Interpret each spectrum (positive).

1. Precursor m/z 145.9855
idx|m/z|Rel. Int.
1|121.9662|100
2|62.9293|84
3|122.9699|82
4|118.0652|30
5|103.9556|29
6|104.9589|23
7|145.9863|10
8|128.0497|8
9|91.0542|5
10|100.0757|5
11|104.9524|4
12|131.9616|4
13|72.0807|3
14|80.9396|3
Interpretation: Likely inorganic or metal-containing ion. Estimated probability 0.80. Observed at 2.2 min.

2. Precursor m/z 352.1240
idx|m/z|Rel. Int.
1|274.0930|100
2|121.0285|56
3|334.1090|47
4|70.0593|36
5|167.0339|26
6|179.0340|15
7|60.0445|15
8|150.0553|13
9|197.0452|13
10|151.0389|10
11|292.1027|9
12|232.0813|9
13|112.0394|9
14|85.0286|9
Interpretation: Small ions: 112.0394 C5H6NO2+, 85.0286 C4H5O2+, 60.0445 C2H6NO+. Observed at 2.6 min.

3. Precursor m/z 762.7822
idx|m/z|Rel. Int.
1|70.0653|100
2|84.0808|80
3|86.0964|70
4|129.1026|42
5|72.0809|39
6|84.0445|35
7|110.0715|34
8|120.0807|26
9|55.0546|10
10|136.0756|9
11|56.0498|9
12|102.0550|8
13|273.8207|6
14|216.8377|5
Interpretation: Small ions: 136.0756 C8H10NO+, 129.1026 C6H13N2O+, 120.0807 C8H10N+, 110.0715 C5H8N3+, 102.0550 C4H8NO2+, 86.0964 C5H12N+, 84.0808 C5H10N+, 84.0445 C4H6NO+, 72.0809 C4H10N+, 70.0653 C4H8N+, 56.0498 C3H6N+, 55.0546 C4H7+. Often a marker: 120.0807 (phenylalanine immonium), 110.0715 (histidine immonium), 84.0808 (lysine or pipecolate immonium); isomers are possible. Observed at 2.6 min.

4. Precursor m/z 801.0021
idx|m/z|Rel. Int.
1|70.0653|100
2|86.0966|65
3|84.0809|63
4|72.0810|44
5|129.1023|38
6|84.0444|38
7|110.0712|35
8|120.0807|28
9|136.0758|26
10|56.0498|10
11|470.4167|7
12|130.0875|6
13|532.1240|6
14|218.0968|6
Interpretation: Small ions: 136.0758 C8H10NO+, 129.1023 C6H13N2O+, 120.0807 C8H10N+, 110.0712 C5H8N3+, 86.0966 C5H12N+, 84.0809 C5H10N+, 84.0444 C4H6NO+, 72.0810 C4H10N+, 70.0653 C4H8N+, 56.0498 C3H6N+. Often a marker: 136.0758 (tyrosine immonium), 120.0807 (phenylalanine immonium), 110.0712 (histidine immonium); isomers are possible. Observed at 2.6 min.

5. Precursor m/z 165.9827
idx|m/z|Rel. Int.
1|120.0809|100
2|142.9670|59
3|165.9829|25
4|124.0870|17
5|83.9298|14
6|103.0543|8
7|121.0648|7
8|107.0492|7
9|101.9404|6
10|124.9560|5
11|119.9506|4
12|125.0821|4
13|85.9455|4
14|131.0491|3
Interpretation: Probably not a sample metabolite as such: iron adduct ion, FeC5H6N2O+. Estimated probability 0.91. Observed at 3.2 min.

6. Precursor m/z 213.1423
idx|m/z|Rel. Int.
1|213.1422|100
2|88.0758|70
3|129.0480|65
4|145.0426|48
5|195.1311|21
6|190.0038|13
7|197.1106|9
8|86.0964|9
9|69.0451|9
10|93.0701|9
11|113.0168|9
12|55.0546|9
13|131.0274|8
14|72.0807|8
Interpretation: Precursor loses H2O to 195.1311. Small ions: 93.0701 C7H9+, 86.0964 C5H12N+, 72.0807 C4H10N+, 69.0451 C3H5N2+, 55.0546 C4H7+. Observed at 3.5 min.

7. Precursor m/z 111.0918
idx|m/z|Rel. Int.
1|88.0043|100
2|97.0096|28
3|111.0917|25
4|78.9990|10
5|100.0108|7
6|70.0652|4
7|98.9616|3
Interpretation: Ion formula C6H11N2+; adduct and structure open. A better scan would help confirm this. Much of the strong signal is not assigned to this ion. Observed at 5.7 min.

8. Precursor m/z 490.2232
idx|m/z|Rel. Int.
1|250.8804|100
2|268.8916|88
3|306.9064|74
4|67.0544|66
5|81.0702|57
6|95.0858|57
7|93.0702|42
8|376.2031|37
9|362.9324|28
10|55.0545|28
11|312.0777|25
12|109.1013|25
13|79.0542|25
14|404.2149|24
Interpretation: Small ions: 109.1013 C8H13+, 95.0858 C7H11+, 93.0702 C7H9+, 81.0702 C6H9+, 79.0542 C6H7+, 67.0544 C5H7+, 55.0545 C4H7+. Observed at 5.9 min.

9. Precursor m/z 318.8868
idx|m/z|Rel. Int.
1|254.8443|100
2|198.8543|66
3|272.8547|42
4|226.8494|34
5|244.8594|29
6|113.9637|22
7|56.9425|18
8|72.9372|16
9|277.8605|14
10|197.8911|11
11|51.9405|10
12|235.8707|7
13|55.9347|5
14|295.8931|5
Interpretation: Likely inorganic or metal-containing ion. Estimated probability 0.80. Observed at 6.8 min.

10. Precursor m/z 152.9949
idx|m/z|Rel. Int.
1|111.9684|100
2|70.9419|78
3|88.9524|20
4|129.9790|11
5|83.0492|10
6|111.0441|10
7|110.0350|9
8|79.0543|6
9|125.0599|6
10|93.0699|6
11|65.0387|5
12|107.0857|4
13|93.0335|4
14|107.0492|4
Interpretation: Likely inorganic or metal-containing ion. A better scan would help confirm this. Estimated probability 0.78. Observed at 6.8 min.

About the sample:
Mass spectrometer: Q Exactive
Run type: blank
Method: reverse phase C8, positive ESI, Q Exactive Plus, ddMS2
Title: Mice GIMap Large-Intestine Positive
